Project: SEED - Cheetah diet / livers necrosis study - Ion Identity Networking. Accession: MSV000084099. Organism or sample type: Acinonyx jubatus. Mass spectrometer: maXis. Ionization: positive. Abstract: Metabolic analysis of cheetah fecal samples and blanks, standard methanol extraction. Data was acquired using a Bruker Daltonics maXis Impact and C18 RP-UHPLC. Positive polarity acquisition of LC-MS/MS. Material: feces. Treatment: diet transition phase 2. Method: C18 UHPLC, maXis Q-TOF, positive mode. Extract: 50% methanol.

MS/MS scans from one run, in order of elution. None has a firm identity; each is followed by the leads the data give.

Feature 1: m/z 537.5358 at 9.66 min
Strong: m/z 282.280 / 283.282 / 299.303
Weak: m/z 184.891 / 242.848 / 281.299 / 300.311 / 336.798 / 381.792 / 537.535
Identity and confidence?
[M+H]+ of C34H68N2O2; a weak lead is N-[2-(hexadecanoylamino)ethyl]hexadecanamide, CCCCCCCCCCCCCCCC(=O)NCCNC(=O)CCCCCCCCCCCCCCC or something close to it. This scan alone may not settle the call. Estimated probability 0.56.
Ranked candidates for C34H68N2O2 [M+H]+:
N-[2-(hexadecanoylamino)ethyl]hexadecanamide, CCCCCCCCCCCCCCCC(=O)NCCNC(=O)CCCCCCCCCCCCCCC: 56%
2-hexyl-N-[2-(2-hexyldecanoylamino)ethyl]decanamide, CCCCCCCCC(CCCCCC)C(=O)NCCNC(=O)C(CCCCCC)CCCCCCCC: 3%
not listed: 41%
Peaks:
537.535: C34H69N2O2+ precursor
282.280: C18H36NO+

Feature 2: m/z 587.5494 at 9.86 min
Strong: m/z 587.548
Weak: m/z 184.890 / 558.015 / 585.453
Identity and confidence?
Ion formula C36H72N2NaO2+; adduct and structure open. Another ion of the same compound would help confirm this.

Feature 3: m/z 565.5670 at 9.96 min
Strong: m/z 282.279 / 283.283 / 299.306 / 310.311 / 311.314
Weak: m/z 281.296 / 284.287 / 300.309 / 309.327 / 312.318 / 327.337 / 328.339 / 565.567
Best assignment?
[M+H]+ of C36H72N2O2; probably N-[2-(hexadecanoylamino)ethyl]octadecanamide, CCCCCCCCCCCCCCCCCC(=O)NCCNC(=O)CCCCCCCCCCCCCCC or a near isomer. Estimated probability 0.73.
Ranked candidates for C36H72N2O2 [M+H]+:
N-[2-(hexadecanoylamino)ethyl]octadecanamide, CCCCCCCCCCCCCCCCCC(=O)NCCNC(=O)CCCCCCCCCCCCCCC: 73%
not listed: 27%
Peaks:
565.567: C36H73N2O2+ precursor
327.337: C20H43N2O+
310.311: C20H40NO+
309.327: C20H41N2+
299.306: C18H39N2O+
282.279: C18H36NO+
281.296: C18H37N2+

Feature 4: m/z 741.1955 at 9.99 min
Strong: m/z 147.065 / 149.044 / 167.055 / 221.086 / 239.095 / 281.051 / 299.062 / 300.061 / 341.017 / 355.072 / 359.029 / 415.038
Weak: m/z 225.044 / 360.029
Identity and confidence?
Fragments with one fitting formula: 149.044 C5H9O5+, 147.065 C6H11O4+.

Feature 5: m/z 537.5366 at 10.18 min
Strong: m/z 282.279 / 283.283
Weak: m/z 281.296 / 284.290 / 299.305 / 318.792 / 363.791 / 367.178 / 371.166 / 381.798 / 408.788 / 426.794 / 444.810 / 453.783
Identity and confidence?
[M+H]+ of C34H68N2O2; a weak lead is N-[2-(hexadecanoylamino)ethyl]hexadecanamide, CCCCCCCCCCCCCCCC(=O)NCCNC(=O)CCCCCCCCCCCCCCC or something close to it. Estimated probability 0.65.
Ranked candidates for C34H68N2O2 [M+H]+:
N-[2-(hexadecanoylamino)ethyl]hexadecanamide, CCCCCCCCCCCCCCCC(=O)NCCNC(=O)CCCCCCCCCCCCCCC: 65%
not listed: 35%
Peaks:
299.305: C18H39N2O+
282.279: C18H36NO+
281.296: C18H37N2+

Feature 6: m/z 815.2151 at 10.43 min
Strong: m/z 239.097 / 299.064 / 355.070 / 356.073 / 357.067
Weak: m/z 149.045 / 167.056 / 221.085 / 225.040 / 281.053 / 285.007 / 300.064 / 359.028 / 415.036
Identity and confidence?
Fragments with one fitting formula: 167.056 C6H7N4O2+, 149.045 C5H9O5+.

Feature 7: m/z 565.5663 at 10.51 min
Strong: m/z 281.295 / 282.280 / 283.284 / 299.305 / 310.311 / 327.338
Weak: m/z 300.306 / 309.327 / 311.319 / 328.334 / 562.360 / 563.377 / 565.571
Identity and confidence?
[M+H]+ of C36H72N2O2; probably N-[2-(hexadecanoylamino)ethyl]octadecanamide, CCCCCCCCCCCCCCCCCC(=O)NCCNC(=O)CCCCCCCCCCCCCCC or a near isomer. Likely class: Fatty Acyls. Estimated probability 0.73.
Ranked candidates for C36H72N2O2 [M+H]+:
N-[2-(hexadecanoylamino)ethyl]octadecanamide, CCCCCCCCCCCCCCCCCC(=O)NCCNC(=O)CCCCCCCCCCCCCCC: 73%
not listed: 27%
Peaks:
565.571: C36H73N2O2+ precursor
327.338: C20H43N2O+
310.311: C20H40NO+
309.327: C20H41N2+
299.305: C18H39N2O+
282.280: C18H36NO+
281.295: C18H37N2+

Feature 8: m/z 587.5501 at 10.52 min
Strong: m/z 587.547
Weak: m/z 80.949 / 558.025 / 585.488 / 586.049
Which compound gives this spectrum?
Ion formula C36H72N2NaO2+; adduct and structure open. Another ion of the same compound would help confirm this.

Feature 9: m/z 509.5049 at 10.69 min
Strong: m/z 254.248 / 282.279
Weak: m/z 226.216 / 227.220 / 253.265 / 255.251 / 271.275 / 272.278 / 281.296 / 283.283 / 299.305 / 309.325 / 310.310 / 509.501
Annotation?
[M+H]+ of C32H64N2O2; a weak lead is N-[2-(tetradecanoylamino)ethyl]hexadecanamide, CCCCCCCCCCCCCCCC(=O)NCCNC(=O)CCCCCCCCCCCCC or something close to it. Estimated probability 0.50.
Ranked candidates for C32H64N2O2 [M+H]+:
N-[2-(tetradecanoylamino)ethyl]hexadecanamide, CCCCCCCCCCCCCCCC(=O)NCCNC(=O)CCCCCCCCCCCCC: 50%
not listed: 50%
Peaks:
509.501: C32H65N2O2+ precursor
310.310: C20H40NO+
299.305: C18H39N2O+
282.279: C18H36NO+
281.296: C18H37N2+
271.275: C16H35N2O+
254.248: C16H32NO+
253.265: C16H33N2+
226.216: C14H28NO+

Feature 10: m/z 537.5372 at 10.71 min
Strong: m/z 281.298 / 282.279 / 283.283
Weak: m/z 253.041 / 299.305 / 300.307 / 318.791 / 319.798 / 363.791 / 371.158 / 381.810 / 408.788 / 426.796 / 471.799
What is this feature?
[M+H]+ of C34H68N2O2; a weak lead is N-[2-(hexadecanoylamino)ethyl]hexadecanamide, CCCCCCCCCCCCCCCC(=O)NCCNC(=O)CCCCCCCCCCCCCCC or something close to it. This scan alone may not settle the call. Estimated probability 0.68.
Ranked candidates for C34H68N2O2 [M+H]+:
N-[2-(hexadecanoylamino)ethyl]hexadecanamide, CCCCCCCCCCCCCCCC(=O)NCCNC(=O)CCCCCCCCCCCCCCC: 68%
not listed: 32%
Peaks:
282.279: C18H36NO+

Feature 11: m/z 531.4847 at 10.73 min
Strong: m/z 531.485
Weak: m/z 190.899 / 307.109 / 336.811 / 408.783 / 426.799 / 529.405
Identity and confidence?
Best ion formula, uncertain: C32H64N2NaO2+. Another ion of the same compound would help confirm this.

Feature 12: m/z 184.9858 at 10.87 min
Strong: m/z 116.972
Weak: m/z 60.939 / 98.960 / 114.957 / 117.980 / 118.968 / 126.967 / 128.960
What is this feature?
Reads as inorganic or metal-containing ion. Estimated probability 0.80.

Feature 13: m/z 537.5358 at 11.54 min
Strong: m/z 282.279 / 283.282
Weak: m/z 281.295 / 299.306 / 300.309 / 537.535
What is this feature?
[M+H]+ of C34H68N2O2; a weak lead is N-[2-(hexadecanoylamino)ethyl]hexadecanamide, CCCCCCCCCCCCCCCC(=O)NCCNC(=O)CCCCCCCCCCCCCCC or something close to it. Estimated probability 0.68.
Ranked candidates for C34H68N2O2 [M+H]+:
N-[2-(hexadecanoylamino)ethyl]hexadecanamide, CCCCCCCCCCCCCCCC(=O)NCCNC(=O)CCCCCCCCCCCCCCC: 68%
not listed: 32%
Peaks:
537.535: C34H69N2O2+ precursor
299.306: C18H39N2O+
282.279: C18H36NO+
281.295: C18H37N2+

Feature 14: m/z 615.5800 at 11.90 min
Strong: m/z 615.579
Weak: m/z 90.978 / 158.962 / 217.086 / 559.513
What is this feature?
Ion formula C38H76N2NaO2+; adduct and structure open. Another ion of the same compound would help confirm this.

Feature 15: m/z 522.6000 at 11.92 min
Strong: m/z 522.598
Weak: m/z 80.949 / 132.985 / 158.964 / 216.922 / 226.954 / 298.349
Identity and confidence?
Reads as inorganic or metal-containing ion. Estimated probability 0.80.
